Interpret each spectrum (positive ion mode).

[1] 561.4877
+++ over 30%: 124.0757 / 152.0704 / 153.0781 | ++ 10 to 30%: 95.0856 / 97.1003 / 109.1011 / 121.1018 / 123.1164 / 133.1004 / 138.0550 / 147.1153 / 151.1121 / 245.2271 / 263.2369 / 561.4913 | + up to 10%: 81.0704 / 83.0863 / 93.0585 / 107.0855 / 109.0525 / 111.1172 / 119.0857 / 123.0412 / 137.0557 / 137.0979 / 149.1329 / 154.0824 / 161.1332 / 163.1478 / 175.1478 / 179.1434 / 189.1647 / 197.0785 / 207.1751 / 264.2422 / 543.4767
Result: The ion is C36H65O4+. A better scan would help confirm this. Much of the strong signal is not assigned to this ion. tR 6.0 min.

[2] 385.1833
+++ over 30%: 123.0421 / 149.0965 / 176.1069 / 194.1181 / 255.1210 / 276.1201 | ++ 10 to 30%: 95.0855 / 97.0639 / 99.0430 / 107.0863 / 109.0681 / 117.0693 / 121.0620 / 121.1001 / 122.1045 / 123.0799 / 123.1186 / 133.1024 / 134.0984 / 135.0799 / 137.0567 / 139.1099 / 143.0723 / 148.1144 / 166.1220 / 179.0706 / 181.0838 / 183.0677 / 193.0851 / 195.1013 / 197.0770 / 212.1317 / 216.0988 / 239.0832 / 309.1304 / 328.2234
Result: By mass alone: 149.0965 C10H13O+, 117.0693 C9H9+, 95.0855 C7H11+. tR 5.7 min.

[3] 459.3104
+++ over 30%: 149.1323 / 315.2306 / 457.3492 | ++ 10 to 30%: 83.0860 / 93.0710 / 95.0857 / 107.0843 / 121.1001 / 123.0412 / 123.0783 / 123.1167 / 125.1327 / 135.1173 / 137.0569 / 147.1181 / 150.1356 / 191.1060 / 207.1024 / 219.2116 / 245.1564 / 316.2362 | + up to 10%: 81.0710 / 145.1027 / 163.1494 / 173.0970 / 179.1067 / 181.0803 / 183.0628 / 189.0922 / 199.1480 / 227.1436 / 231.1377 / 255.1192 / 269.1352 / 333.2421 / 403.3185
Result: Likely formula C28H42O5 ([M+H]+, ion C28H43O5+). (p = 0.83). tR 6.0 min.
Chance of each structure for C28H42O5 [M+H]+: Chaxine B, CC(C)C(C)C=CC(C)C1CCC2C(=CC(=O)OC3(C)CCC(O)CC3=O)C(=O)CCC21C, p=31%; none of these, p=69%
Fragment ions: 83.0860 = C6H11+; 95.0857 = C7H11+; 121.1001 = C9H13+; 123.1167 = C9H15+; 125.1327 = C9H17+; 135.1173 = C10H15+; 149.1323 = C11H17+; 179.1067 = C11H15O2+; 191.1060 = C12H15O2+; 199.1480 = C15H19+; 207.1024 = C12H15O3+; 227.1436 = C16H19O+; 231.1377 = C15H19O2+; 315.2306 = C21H31O2+; 333.2421 = C21H33O3+

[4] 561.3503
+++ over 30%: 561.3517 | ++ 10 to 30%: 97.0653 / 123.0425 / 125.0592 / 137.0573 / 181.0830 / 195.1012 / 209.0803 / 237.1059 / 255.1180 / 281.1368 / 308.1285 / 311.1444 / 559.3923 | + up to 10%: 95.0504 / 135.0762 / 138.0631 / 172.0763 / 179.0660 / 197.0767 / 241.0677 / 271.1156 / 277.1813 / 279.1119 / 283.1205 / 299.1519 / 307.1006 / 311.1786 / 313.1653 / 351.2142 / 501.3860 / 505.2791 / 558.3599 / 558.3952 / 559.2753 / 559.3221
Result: By mass alone: 125.0592 C7H9O2+, 97.0653 C6H9O+. tR 6.0 min.

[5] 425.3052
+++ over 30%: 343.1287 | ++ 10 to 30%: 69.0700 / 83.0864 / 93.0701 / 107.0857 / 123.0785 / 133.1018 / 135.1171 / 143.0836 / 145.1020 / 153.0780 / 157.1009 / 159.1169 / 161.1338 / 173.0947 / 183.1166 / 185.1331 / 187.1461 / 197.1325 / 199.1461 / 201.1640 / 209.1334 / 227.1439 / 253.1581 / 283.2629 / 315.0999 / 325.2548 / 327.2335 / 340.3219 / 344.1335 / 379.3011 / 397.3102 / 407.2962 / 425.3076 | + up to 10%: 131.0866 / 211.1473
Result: Tentative composition C28H41O3+. tR 5.5 min.

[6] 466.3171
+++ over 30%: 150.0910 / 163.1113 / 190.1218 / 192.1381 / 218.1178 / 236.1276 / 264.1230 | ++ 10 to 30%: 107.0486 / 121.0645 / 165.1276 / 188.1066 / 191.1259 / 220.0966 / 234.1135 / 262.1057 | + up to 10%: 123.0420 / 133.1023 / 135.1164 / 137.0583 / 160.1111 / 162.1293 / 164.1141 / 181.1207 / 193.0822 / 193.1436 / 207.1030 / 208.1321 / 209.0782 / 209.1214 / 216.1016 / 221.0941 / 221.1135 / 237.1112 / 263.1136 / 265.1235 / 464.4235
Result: Tentative composition C26H44NO6+. This ion alone may not settle the call. (p = 0.74). tR 6.0 min.
Fragment ions: 107.0486 = C7H7O+; 121.0645 = C8H9O+; 135.1164 = C10H15+; 150.0910 = C9H12NO+; 160.1111 = C11H14N+; 163.1113 = C11H15O+; 165.1276 = C11H17O+; 188.1066 = C12H14NO+; 190.1218 = C12H16NO+; 192.1381 = C12H18NO+; 208.1321 = C12H18NO2+; 216.1016 = C13H14NO2+; 218.1178 = C13H16NO2+; 220.0966 = C12H14NO3+; 236.1276 = C13H18NO3+; 237.1112 = C13H17O4+; 264.1230 = C14H18NO4+

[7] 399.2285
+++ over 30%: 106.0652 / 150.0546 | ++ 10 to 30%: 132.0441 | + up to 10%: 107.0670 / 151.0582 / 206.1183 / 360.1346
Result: Tentatively CCCCOC(=O)Nc1ccc(Cc2ccc(NC(=O)OCCCC)cc2)cc1 or a related isomer (C23H30N2O4, [M+H]+). Likely class: Benzene and substituted derivatives. (p = 0.50). tR 5.4 min.
Chance of each structure for C23H30N2O4 [M+H]+: CCCCOC(=O)Nc1ccc(Cc2ccc(NC(=O)OCCCC)cc2)cc1, p=20%; CC(C)COC(=O)Nc1ccc(Cc2ccc(NC(=O)OCC(C)C)cc2)cc1, p=19%; none of these, p=61%
Fragment ions: 106.0652 = C7H8N+; 132.0441 = C8H6NO+; 150.0546 = C8H8NO2+; 206.1183 = C12H16NO2+

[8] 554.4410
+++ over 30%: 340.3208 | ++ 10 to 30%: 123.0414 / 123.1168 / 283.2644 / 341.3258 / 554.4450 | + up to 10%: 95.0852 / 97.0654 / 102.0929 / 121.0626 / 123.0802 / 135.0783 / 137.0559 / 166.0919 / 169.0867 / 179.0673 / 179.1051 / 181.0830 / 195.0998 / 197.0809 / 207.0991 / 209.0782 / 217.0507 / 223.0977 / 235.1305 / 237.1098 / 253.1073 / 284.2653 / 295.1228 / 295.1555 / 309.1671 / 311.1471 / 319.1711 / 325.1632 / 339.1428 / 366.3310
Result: By mass alone: 123.1168 C9H15+, 95.0852 C7H11+. tR 5.6 min.

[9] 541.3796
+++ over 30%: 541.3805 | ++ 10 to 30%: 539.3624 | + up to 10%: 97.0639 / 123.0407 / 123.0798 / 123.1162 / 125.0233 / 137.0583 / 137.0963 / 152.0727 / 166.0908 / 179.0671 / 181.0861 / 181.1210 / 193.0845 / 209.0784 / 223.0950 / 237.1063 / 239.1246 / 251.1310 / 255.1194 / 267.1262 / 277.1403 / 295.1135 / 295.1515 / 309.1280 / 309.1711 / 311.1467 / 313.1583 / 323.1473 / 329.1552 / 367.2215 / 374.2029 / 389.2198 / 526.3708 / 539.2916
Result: By mass alone: 137.0963 C9H13O+, 125.0233 C6H5O3+, 123.1162 C9H15+. tR 5.6 min.

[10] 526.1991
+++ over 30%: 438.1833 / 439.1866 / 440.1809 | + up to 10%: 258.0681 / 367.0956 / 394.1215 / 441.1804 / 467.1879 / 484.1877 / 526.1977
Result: Tentative formulas, best first: C25H33N3NaO6S+ 0.10. tR 5.4 min.

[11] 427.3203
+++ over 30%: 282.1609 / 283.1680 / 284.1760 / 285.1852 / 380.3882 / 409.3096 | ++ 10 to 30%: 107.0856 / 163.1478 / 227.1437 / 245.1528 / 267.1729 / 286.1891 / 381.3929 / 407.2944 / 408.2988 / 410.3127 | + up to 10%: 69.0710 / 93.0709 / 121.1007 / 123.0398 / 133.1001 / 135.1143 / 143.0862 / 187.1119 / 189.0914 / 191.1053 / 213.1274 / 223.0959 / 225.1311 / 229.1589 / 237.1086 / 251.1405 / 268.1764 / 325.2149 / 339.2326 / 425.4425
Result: Likely formula C28H42O3 ([M+H]+, ion C28H43O3+). (p = 0.86). tR 6.0 min.
Chance of each structure for C28H42O3 [M+H]+: 3beta,14beta-dihydroxyergosta-5,8,22-trien-7-one, CC(C)C(C)C=CC(C)C1CCC2(O)C3=C(CCC12C)C1(C)CCC(O)CC1=CC3=O, p=6%; CC(C)C(C)C=CC(C)C1CC(O)C2C3=C(CCC12C)C1(C)CCC(O)CC1=CC3=O (in silico), p=5%; CC(C)C(C)C=CC(C)C1(O)CCC2C3=C(CCC21C)C1(C)CCC(O)CC1=CC3=O (in silico), p=3%; none of these, p=86%
Fragment ions: 107.0856 = C8H11+; 121.1007 = C9H13+; 133.1001 = C10H13+; 143.0862 = C11H11+; 163.1478 = C12H19+; 187.1119 = C13H15O+; 189.0914 = C12H13O2+; 213.1274 = C15H17O+; 227.1437 = C16H19O+; 229.1589 = C16H21O+; 245.1528 = C16H21O2+; 282.1609 = C19H22O2+•; 283.1680 = C19H23O2+; 284.1760 = C19H24O2+•; 285.1852 = C19H25O2+; 325.2149 = C22H29O2+; 339.2326 = C23H31O2+; 409.3096 = C28H41O2+

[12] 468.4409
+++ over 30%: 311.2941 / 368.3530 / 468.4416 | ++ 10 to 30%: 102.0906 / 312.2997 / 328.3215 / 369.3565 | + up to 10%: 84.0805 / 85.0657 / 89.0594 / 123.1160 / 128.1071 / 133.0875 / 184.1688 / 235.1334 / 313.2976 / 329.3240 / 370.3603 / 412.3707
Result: Tentatively CCCCCCCCCCCCCCCCCC(=O)OCCN1C(C)(C)CC(O)CC1(C)C or a related isomer (C29H57NO3, [M+H]+). Likely class: Fatty Acyls. (p = 0.62). tR 5.5 min.
Chance of each structure for C29H57NO3 [M+H]+: CCCCCCCCCCCCCCCCCC(=O)OCCN1C(C)(C)CC(O)CC1(C)C, p=62%; none of these, p=38%
Fragment ions: 102.0906 = C5H12NO+; 123.1160 = C9H15+; 311.2941 = C20H39O2+; 328.3215 = C20H42NO2+; 368.3530 = C23H46NO2+; 468.4416 = precursor

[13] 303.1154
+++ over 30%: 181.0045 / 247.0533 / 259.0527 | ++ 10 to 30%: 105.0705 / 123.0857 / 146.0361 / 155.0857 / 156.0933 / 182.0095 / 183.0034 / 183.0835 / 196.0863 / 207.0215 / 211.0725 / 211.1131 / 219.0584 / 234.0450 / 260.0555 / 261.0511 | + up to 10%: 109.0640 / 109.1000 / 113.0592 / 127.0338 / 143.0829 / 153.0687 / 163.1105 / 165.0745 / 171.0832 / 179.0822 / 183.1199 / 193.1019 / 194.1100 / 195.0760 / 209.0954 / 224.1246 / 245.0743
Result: Neutral losses: C4H8 to 247.0533. By mass alone: 155.0857 C12H11+. tR 5.5 min.

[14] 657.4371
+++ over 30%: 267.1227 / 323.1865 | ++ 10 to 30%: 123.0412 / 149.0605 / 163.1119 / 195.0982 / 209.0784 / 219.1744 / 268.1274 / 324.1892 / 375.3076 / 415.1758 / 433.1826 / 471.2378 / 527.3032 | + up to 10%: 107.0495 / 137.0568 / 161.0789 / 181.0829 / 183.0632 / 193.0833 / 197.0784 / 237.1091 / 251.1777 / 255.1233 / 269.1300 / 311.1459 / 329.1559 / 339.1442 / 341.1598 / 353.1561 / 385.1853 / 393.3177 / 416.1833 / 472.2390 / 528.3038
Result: Tentative composition C39H61O8+. A better scan would help confirm this. tR 6.0 min.

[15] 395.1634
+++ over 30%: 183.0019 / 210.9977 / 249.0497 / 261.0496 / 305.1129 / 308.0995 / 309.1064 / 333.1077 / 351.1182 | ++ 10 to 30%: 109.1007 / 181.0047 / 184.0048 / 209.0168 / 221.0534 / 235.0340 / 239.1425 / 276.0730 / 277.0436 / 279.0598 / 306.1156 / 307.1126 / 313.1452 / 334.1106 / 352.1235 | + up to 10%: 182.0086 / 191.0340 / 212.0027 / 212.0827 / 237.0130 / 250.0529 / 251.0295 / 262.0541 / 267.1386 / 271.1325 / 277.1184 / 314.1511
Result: Likely calcium adduct ion: CaC13H31N4O5S+. (p = 0.65). tR 5.5 min.

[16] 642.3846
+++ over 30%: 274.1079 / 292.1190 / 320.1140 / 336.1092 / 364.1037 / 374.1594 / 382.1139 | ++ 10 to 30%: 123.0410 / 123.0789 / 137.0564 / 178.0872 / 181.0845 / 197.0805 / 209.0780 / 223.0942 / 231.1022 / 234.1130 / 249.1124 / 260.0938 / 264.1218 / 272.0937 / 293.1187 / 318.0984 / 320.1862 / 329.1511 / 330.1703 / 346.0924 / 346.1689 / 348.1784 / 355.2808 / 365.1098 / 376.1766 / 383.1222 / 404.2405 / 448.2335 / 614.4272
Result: Tentative composition C33H56NO11+. The call may need more than this one scan. tR 5.8 min.

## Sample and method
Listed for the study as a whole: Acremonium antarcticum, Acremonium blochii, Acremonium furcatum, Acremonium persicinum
Acquired on: impact HD
Preparation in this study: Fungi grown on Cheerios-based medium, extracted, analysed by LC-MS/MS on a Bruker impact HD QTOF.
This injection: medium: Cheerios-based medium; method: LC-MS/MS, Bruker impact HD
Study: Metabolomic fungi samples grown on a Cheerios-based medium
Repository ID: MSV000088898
